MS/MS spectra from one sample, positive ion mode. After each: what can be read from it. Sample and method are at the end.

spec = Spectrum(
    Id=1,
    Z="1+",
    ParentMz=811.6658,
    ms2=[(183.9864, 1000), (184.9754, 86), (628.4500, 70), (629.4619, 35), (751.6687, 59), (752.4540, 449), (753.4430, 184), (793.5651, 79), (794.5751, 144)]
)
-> The ion is C47H92N2O6P+. This scan alone may not settle the call. Retention time: 1330 s.

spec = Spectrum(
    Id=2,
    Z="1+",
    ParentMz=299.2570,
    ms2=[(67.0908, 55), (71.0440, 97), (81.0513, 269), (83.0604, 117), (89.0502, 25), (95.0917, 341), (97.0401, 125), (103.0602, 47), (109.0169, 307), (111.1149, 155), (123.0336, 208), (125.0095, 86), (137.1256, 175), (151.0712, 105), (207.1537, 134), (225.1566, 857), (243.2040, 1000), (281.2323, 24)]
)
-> The ion is C18H35O3+. This scan alone may not settle the call. Some main peaks are unassigned, so the spectrum may be mixed. Retention time: 1357 s.

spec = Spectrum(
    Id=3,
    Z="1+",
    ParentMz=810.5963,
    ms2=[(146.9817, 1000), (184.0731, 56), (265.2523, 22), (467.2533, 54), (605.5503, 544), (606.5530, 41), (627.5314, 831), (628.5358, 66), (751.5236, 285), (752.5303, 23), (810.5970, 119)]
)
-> The ion is C44H86NNaO8P+. This scan alone may not settle the call. Retention time: 1320 s.

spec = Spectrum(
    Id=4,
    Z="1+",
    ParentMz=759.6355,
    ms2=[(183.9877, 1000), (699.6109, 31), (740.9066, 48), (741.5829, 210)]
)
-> Best ion formula, uncertain: C43H88N2O6P+. This scan alone may not settle the call. Retention time: 1334 s.

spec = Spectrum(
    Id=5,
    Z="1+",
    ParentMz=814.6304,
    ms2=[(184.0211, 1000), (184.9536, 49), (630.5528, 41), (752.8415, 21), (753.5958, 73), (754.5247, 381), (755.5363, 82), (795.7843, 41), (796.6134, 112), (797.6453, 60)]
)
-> Best ion formula, uncertain: C46H89NO8P+. This scan alone may not settle the call. Retention time: 1326 s.

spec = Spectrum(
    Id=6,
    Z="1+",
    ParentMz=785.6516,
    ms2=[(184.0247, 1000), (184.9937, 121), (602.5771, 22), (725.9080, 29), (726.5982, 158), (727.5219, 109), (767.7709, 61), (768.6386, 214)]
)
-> Best ion formula, uncertain: C45H90N2O6P+. Retention time: 1323 s.

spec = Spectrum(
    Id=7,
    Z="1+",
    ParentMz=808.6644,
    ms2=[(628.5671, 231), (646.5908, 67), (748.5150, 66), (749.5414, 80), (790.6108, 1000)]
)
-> The ion is C48H90NO8+. This scan alone may not settle the call. Some main peaks are unassigned, so the spectrum may be mixed. Retention time: 1352 s.

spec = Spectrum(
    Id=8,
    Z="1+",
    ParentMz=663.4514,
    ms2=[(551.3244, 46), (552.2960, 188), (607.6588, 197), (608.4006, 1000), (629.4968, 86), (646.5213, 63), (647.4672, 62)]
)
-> The ion is C42H64O4P+. This scan alone may not settle the call. Retention time: 1349 s.

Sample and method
MS platform: LTQ Velos ETD
Run type: pooled QC
Method: LC-MS/MS lipidomics, positive mode
Project: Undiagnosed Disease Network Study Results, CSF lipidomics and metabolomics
